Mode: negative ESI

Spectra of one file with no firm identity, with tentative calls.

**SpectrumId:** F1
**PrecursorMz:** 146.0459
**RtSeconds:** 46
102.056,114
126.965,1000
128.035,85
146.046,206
Ion formula C5H8NO4-; adduct and structure open. Some main peaks are unassigned, so the spectrum may be mixed.

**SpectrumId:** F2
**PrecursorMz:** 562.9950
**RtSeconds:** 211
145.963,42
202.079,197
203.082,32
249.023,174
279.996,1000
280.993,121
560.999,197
Tentative composition C24H17O10S3-. What was isolated is the M+2 isotope of that ion.

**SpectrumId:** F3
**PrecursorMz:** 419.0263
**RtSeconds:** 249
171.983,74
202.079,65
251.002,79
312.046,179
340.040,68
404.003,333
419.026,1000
Ranked ion formulas (unconfirmed): C19H15O7S2- (100% of fragment height). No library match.
